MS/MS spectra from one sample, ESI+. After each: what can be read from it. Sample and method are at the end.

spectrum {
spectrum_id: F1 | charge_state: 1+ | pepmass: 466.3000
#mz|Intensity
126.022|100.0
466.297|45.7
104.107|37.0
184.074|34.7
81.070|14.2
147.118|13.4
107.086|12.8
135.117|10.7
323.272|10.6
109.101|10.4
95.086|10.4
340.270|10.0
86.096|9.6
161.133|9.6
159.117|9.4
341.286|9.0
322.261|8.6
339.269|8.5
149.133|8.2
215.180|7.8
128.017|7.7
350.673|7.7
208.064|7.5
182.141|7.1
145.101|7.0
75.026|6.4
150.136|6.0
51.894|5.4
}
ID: Small ions: 161.133 C12H17+, 159.117 C12H15+, 149.133 C11H17+, 147.118 C11H15+, 145.101 C11H13+, 135.117 C10H15+, 109.101 C8H13+, 107.086 C8H11+, 104.107 C5H14NO+, 95.086 C7H11+, 86.096 C5H12N+, 81.070 C6H9+. Formula candidates: C26H44NO4S+, score 0.25. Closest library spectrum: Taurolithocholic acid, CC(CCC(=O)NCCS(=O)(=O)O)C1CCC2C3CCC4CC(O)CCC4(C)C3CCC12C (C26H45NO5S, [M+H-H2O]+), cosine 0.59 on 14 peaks; too weak to name it. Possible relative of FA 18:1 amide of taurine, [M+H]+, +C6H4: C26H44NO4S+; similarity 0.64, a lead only. It comes off at 314 s.

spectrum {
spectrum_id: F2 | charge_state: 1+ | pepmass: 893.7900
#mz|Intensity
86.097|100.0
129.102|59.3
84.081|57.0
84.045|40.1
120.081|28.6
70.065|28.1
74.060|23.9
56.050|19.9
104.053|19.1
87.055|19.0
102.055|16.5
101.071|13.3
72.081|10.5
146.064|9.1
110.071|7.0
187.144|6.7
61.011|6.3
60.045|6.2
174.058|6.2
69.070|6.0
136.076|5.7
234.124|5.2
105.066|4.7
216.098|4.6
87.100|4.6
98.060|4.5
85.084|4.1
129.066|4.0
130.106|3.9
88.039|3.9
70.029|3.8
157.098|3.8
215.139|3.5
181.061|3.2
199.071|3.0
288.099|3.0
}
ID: Small ions: 136.076 C8H10NO+, 120.081 C8H10N+, 110.071 C5H8N3+, 102.055 C4H8NO2+, 101.071 C4H9N2O+, 87.055 C3H7N2O+, 86.097 C5H12N+, 84.081 C5H10N+, 84.045 C4H6NO+, 74.060 C3H8NO+, 72.081 C4H10N+, 70.065 C4H8N+, 69.070 C5H9+, 60.045 C2H6NO+, 56.050 C3H6N+. It comes off at 254 s.

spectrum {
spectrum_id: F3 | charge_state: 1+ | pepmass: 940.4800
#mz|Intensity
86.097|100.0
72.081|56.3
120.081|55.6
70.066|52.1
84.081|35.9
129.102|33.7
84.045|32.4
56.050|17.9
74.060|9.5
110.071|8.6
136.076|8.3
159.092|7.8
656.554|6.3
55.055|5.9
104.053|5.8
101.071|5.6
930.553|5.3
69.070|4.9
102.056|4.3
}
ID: Small ions: 159.092 C10H11N2+, 136.076 C8H10NO+, 120.081 C8H10N+, 110.071 C5H8N3+, 101.071 C4H9N2O+, 86.097 C5H12N+, 84.081 C5H10N+, 84.045 C4H6NO+, 74.060 C3H8NO+, 72.081 C4H10N+, 70.066 C4H8N+, 56.050 C3H6N+, 55.055 C4H7+. It comes off at 335 s.

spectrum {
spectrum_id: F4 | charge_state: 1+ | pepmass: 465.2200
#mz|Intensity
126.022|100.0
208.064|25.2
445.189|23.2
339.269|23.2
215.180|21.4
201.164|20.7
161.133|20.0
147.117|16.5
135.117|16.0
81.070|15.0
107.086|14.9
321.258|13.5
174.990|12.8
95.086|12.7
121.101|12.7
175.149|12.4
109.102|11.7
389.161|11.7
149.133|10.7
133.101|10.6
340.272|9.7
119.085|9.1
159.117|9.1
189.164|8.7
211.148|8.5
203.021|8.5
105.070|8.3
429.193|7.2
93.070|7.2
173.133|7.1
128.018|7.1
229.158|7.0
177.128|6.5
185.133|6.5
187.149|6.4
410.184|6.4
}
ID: Small ions: 173.133 C13H17+, 161.133 C12H17+, 159.117 C12H15+, 149.133 C11H17+, 147.117 C11H15+, 135.117 C10H15+, 133.101 C10H13+, 121.101 C9H13+, 119.085 C9H11+, 109.102 C8H13+, 107.086 C8H11+, 105.070 C8H9+, 95.086 C7H11+, 93.070 C7H9+, 81.070 C6H9+. Formula candidates: C27H33N2O3S+, score 0.20. It comes off at 298 s.

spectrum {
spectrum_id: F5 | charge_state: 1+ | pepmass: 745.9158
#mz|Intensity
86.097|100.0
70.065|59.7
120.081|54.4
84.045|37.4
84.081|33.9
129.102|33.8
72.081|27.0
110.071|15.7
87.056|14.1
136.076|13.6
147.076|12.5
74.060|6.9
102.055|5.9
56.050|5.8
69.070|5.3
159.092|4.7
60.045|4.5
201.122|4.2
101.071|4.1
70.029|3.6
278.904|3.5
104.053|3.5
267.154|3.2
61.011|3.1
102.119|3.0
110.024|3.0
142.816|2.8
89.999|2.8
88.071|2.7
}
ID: Small ions: 147.076 C5H11N2O3+, 136.076 C8H10NO+, 120.081 C8H10N+, 110.071 C5H8N3+, 102.055 C4H8NO2+, 87.056 C3H7N2O+, 86.097 C5H12N+, 84.081 C5H10N+, 84.045 C4H6NO+, 74.060 C3H8NO+, 72.081 C4H10N+, 70.065 C4H8N+, 69.070 C5H9+, 56.050 C3H6N+. It comes off at 256 s.

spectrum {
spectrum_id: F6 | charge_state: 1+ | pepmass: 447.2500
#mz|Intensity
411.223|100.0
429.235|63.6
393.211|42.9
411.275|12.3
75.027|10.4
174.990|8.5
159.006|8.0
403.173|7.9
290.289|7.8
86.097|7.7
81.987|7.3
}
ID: Neutral losses: HCl to 411.275. Small ions: 86.097 C5H12N+. It comes off at 290 s.

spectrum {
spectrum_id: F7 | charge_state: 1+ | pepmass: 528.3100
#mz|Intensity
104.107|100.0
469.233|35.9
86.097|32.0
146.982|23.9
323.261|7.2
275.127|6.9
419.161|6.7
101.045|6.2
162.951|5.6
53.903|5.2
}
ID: Small ions: 104.107 C5H14NO+, 86.097 C5H12N+. It comes off at 342 s.

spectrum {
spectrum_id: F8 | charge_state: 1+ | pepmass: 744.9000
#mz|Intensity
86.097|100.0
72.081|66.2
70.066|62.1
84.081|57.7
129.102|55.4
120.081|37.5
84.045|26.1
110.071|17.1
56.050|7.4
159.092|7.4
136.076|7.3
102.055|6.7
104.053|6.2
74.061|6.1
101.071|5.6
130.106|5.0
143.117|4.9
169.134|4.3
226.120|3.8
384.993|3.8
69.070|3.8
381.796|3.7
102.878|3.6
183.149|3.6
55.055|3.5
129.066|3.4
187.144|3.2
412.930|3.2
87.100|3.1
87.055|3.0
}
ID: Small ions: 159.092 C10H11N2+, 136.076 C8H10NO+, 120.081 C8H10N+, 110.071 C5H8N3+, 102.055 C4H8NO2+, 101.071 C4H9N2O+, 86.097 C5H12N+, 84.081 C5H10N+, 84.045 C4H6NO+, 74.061 C3H8NO+, 72.081 C4H10N+, 70.066 C4H8N+, 56.050 C3H6N+. It comes off at 240 s.

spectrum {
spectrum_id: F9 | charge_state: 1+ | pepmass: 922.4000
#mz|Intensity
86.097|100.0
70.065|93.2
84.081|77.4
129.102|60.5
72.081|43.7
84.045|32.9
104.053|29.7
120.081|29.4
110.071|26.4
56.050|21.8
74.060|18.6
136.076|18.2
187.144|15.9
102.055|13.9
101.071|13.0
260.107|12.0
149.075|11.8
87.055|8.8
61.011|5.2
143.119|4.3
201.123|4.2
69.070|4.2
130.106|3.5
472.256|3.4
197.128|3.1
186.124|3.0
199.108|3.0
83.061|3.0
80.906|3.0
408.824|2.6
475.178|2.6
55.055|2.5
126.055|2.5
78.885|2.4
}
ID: Small ions: 136.076 C8H10NO+, 120.081 C8H10N+, 110.071 C5H8N3+, 102.055 C4H8NO2+, 101.071 C4H9N2O+, 87.055 C3H7N2O+, 86.097 C5H12N+, 84.081 C5H10N+, 84.045 C4H6NO+, 74.060 C3H8NO+, 72.081 C4H10N+, 70.065 C4H8N+, 56.050 C3H6N+. It comes off at 268 s.

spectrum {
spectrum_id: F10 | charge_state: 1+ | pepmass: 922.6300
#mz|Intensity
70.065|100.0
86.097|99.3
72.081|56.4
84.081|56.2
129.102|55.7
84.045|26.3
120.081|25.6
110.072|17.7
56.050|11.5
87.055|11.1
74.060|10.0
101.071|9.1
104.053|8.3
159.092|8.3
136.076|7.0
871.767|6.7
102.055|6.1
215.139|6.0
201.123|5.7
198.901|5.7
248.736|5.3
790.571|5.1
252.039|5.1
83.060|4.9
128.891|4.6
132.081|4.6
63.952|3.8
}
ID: Small ions: 159.092 C10H11N2+, 136.076 C8H10NO+, 120.081 C8H10N+, 110.072 C5H8N3+, 102.055 C4H8NO2+, 101.071 C4H9N2O+, 87.055 C3H7N2O+, 86.097 C5H12N+, 84.081 C5H10N+, 84.045 C4H6NO+, 74.060 C3H8NO+, 72.081 C4H10N+, 70.065 C4H8N+, 56.050 C3H6N+. It comes off at 316 s.

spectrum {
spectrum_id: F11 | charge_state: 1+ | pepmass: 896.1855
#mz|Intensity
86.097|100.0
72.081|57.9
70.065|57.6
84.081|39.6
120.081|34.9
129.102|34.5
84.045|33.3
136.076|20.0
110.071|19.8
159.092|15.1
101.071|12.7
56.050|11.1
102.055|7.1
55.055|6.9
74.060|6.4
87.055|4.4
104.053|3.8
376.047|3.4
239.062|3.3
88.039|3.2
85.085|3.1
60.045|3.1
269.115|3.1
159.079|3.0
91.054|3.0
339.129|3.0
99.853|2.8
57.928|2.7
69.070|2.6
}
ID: Small ions: 159.092 C10H11N2+, 136.076 C8H10NO+, 120.081 C8H10N+, 110.071 C5H8N3+, 102.055 C4H8NO2+, 101.071 C4H9N2O+, 86.097 C5H12N+, 84.081 C5H10N+, 84.045 C4H6NO+, 74.060 C3H8NO+, 72.081 C4H10N+, 70.065 C4H8N+, 56.050 C3H6N+, 55.055 C4H7+. It comes off at 299 s.

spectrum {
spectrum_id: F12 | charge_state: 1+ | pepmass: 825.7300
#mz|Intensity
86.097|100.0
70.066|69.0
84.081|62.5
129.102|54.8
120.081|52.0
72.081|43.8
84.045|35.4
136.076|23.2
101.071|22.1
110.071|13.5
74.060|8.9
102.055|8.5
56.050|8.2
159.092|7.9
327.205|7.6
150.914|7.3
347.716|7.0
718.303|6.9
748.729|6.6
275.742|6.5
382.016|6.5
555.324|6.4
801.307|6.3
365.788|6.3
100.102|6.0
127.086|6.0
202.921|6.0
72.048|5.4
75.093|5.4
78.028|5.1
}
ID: Small ions: 159.092 C10H11N2+, 136.076 C8H10NO+, 120.081 C8H10N+, 110.071 C5H8N3+, 102.055 C4H8NO2+, 101.071 C4H9N2O+, 86.097 C5H12N+, 84.081 C5H10N+, 84.045 C4H6NO+, 74.060 C3H8NO+, 72.081 C4H10N+, 70.066 C4H8N+, 56.050 C3H6N+. It comes off at 266 s.

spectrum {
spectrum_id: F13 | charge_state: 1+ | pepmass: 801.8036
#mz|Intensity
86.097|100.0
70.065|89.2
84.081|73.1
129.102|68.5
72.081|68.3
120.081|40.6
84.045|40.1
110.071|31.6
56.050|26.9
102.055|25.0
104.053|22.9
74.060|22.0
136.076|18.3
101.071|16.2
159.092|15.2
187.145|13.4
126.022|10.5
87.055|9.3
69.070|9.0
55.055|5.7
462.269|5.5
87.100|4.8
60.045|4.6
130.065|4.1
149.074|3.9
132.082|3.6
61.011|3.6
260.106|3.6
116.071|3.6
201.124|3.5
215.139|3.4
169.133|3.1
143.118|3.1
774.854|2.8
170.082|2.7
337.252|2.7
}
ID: Small ions: 159.092 C10H11N2+, 136.076 C8H10NO+, 120.081 C8H10N+, 110.071 C5H8N3+, 102.055 C4H8NO2+, 101.071 C4H9N2O+, 87.055 C3H7N2O+, 86.097 C5H12N+, 84.081 C5H10N+, 84.045 C4H6NO+, 74.060 C3H8NO+, 72.081 C4H10N+, 70.065 C4H8N+, 69.070 C5H9+, 56.050 C3H6N+, 55.055 C4H7+. It comes off at 246 s.

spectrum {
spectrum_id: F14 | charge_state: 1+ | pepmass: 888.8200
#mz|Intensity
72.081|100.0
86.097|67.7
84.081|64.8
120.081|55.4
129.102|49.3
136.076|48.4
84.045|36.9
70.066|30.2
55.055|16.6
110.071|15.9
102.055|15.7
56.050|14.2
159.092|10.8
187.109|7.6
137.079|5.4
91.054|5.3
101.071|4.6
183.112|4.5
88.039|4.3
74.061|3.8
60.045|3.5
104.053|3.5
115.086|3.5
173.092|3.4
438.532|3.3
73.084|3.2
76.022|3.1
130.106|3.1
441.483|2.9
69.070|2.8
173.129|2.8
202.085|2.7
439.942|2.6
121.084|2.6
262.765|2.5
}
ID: Small ions: 159.092 C10H11N2+, 136.076 C8H10NO+, 120.081 C8H10N+, 110.071 C5H8N3+, 102.055 C4H8NO2+, 91.054 C7H7+, 86.097 C5H12N+, 84.081 C5H10N+, 84.045 C4H6NO+, 72.081 C4H10N+, 70.066 C4H8N+, 56.050 C3H6N+, 55.055 C4H7+. It comes off at 277 s.

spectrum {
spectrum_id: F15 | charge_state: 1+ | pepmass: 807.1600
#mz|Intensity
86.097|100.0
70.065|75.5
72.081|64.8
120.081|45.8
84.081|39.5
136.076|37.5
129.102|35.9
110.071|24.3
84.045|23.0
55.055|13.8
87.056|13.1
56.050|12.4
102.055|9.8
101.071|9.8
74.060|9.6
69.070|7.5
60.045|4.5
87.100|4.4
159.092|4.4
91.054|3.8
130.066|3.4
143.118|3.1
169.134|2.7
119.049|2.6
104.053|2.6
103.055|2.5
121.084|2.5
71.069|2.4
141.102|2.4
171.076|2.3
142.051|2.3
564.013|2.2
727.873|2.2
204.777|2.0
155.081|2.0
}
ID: Small ions: 136.076 C8H10NO+, 120.081 C8H10N+, 110.071 C5H8N3+, 102.055 C4H8NO2+, 101.071 C4H9N2O+, 87.056 C3H7N2O+, 86.097 C5H12N+, 84.081 C5H10N+, 84.045 C4H6NO+, 74.060 C3H8NO+, 72.081 C4H10N+, 70.065 C4H8N+, 69.070 C5H9+, 56.050 C3H6N+, 55.055 C4H7+. It comes off at 286 s.

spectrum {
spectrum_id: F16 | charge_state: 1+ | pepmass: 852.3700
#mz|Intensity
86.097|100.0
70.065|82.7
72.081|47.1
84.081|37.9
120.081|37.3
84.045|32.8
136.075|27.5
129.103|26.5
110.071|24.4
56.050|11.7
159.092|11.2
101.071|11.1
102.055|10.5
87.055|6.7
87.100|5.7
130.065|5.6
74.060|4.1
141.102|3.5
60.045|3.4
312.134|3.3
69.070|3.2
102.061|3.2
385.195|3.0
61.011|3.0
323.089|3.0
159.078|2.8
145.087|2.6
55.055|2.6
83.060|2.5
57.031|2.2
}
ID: Small ions: 159.092 C10H11N2+, 130.065 C9H8N+, 120.081 C8H10N+, 110.071 C5H8N3+, 102.055 C4H8NO2+, 101.071 C4H9N2O+, 87.055 C3H7N2O+, 86.097 C5H12N+, 84.081 C5H10N+, 84.045 C4H6NO+, 72.081 C4H10N+, 70.065 C4H8N+, 56.050 C3H6N+. It comes off at 299 s.

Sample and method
Organism or sample type: Mus musculus
Acquired on: Q Exactive
Preparation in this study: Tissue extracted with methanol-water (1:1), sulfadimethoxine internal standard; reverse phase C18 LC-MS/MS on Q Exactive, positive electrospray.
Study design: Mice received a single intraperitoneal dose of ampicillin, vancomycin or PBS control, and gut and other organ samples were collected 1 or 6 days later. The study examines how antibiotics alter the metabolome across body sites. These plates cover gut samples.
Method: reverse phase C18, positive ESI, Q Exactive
Extract: methanol-water (1:1)
Material: duodenum
Data set: ABX 3D Mouse Plates 1-16
